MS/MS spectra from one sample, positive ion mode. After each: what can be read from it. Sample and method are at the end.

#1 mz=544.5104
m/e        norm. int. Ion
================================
56.0501    8          C3H6N+
67.0548    30         C5H7+
69.0705    6          C5H9+
79.0548    11         C6H7+
81.0704    25         C6H9+
82.0657    8          C5H8N+
91.0547    9          C7H7+
93.0703    7          C7H9+
94.0653    7          C6H8N+
95.0860    20         C7H11+
105.0701   6          C8H9+
109.1017   12         C8H13+
121.0896   6
131.0869   7
145.1012   7          C11H13+
154.0951   7
243.2128   16
260.2379   100        C18H30N+
278.2502   14         C18H32NO+
284.2968   20         C18H38NO+
380.3546   10         C24H46NO2+ loss of C12H20
544.5134   6          C36H66NO2+ precursor
A weak lead: Cer 36:3;O2, C36H67NO3, [M+H-H2O]+. (p = 0.72).

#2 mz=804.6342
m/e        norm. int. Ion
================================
60.0816    11         C3H10N+
73.0290    7          C3H5O2+
86.0970    4
104.1072   100        C5H14NO+
132.1023   19         C6H14NO2+
182.0326   3
Best ion formula, uncertain: C48H86NO8+.

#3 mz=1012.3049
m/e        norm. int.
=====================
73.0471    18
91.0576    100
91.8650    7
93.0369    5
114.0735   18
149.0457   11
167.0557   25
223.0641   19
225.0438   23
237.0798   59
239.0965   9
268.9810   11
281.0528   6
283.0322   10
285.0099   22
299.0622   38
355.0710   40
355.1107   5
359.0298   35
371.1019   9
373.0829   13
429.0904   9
Likely siloxane background ion. (p = 0.95).

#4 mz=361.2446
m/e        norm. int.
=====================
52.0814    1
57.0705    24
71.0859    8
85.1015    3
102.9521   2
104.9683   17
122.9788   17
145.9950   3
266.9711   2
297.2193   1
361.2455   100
Fragments with one fitting formula: 85.1015 C6H13+, 71.0859 C5H11+, 57.0705 C4H9+. No formula scored well. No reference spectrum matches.

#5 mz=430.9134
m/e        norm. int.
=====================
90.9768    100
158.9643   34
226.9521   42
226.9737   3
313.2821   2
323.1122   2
Likely inorganic or metal-containing ion. (p = 0.80).

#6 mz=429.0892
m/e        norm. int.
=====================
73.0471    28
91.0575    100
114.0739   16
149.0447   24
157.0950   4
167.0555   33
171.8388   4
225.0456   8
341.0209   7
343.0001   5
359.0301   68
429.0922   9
Likely siloxane background ion. (p = 0.95).

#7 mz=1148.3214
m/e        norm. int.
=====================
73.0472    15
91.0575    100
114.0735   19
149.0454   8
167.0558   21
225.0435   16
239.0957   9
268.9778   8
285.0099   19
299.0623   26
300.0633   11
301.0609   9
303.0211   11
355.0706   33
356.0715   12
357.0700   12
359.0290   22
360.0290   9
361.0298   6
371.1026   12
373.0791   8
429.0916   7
Likely siloxane background ion. (p = 0.95).

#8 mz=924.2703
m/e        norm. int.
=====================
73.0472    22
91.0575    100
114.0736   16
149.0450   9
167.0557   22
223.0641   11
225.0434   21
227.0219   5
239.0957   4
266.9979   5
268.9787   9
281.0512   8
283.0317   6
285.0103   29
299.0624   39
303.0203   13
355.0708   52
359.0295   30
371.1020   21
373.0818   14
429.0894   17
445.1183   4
Likely siloxane background ion. (p = 0.95).

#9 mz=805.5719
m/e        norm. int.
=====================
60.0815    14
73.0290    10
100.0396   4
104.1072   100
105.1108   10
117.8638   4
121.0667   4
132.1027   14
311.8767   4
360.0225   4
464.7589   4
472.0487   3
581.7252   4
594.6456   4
Fragments with one fitting formula: 132.1027 C6H14NO2+, 104.1072 C5H14NO+, 73.0290 C3H5O2+, 60.0815 C3H10N+. Commonly read as 104.1072 (choline), though other structures fit. No formula scored well. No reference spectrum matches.

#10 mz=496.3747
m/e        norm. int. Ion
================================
50.9943    3
60.0814    7          C3H10N+
73.9300    4
86.0970    15         C5H12N+
104.1072   100        C5H14NO+
125.0005   10         C2H6O4P+
166.0069   5
176.7936   4
184.0748   16         C5H15NO4P+
295.1982   5
345.7557   5
438.7616   5
496.3776   22         C25H55NO6P+ precursor
Probably LPC O-17:0, C25H54NO6P, as [M+H]+. (p = 0.79).

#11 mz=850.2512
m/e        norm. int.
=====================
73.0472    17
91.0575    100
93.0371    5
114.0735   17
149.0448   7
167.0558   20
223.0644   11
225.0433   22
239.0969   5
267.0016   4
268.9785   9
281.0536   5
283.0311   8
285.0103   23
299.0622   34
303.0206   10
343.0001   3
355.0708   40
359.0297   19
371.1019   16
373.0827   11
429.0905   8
Likely siloxane background ion. (p = 0.95).

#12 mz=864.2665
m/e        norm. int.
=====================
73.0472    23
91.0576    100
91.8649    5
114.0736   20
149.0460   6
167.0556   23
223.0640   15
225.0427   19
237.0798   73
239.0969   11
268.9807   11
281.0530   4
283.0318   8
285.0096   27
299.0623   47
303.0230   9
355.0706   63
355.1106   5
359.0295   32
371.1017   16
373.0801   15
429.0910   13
Likely siloxane background ion. (p = 0.95).

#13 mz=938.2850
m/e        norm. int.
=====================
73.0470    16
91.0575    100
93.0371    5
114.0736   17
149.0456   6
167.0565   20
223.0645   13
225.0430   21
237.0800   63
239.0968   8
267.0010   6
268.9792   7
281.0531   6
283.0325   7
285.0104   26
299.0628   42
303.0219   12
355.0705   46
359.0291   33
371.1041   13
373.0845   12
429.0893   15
Likely siloxane background ion. (p = 0.95).

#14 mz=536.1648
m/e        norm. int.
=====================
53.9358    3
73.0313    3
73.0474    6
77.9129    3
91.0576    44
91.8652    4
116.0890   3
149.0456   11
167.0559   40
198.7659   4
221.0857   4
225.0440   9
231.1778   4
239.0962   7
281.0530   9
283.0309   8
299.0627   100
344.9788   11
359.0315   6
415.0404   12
Likely siloxane background ion. (p = 0.95).

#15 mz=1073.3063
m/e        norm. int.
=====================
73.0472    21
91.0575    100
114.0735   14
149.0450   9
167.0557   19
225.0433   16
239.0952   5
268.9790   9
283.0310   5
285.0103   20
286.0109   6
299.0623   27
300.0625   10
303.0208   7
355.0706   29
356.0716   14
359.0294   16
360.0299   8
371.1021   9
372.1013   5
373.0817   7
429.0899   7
Likely siloxane background ion. (p = 0.95).

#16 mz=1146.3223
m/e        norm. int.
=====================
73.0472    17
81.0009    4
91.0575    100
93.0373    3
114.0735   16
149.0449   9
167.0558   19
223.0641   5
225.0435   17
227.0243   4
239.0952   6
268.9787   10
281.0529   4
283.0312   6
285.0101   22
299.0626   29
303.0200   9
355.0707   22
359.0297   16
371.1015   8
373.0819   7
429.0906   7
Likely siloxane background ion. (p = 0.95).

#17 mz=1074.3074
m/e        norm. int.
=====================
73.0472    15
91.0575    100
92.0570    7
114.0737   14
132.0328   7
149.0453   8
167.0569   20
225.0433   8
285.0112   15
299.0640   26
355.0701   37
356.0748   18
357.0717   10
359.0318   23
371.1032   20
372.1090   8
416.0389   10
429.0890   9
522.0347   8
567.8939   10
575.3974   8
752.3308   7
Likely siloxane background ion. (p = 0.95).

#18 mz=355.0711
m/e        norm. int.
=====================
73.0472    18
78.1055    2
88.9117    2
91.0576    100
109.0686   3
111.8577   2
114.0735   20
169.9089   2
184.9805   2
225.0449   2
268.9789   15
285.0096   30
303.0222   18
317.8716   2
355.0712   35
Likely siloxane background ion. (p = 0.95).

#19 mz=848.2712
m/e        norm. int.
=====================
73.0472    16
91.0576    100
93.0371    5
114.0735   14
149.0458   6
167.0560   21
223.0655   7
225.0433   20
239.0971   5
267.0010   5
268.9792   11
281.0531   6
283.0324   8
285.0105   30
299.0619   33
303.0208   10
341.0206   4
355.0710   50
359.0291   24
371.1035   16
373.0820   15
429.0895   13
Likely siloxane background ion. (p = 0.95).

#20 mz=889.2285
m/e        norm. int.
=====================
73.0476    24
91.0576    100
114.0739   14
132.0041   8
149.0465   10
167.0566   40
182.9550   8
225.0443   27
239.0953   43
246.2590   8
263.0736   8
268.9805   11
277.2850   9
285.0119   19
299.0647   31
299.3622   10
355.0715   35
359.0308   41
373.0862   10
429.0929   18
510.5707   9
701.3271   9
Likely siloxane background ion. (p = 0.95).

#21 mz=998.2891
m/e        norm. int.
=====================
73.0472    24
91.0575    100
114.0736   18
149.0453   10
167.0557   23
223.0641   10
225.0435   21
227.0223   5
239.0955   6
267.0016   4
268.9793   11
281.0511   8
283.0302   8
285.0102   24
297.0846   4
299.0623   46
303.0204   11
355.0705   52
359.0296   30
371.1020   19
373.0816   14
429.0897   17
Likely siloxane background ion. (p = 0.95).

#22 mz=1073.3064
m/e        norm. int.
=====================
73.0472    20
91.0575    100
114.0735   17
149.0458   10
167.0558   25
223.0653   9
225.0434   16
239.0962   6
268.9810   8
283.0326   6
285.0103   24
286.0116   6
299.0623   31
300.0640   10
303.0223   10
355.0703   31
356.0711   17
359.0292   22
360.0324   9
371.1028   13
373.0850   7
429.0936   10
Likely siloxane background ion. (p = 0.95).

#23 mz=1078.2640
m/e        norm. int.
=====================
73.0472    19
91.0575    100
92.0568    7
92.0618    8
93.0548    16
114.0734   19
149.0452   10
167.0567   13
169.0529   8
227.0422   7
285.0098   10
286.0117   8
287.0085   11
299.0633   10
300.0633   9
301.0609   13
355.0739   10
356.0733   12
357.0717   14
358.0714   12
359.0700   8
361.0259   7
Fragments with one fitting formula: 93.0548 C3H9O3+. No formula scored well. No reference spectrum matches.

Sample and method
Mass spectrometer: Q Exactive
This injection: run type: blank
Study: Cyanobacteria 2286 metabolomics on Q Exactive
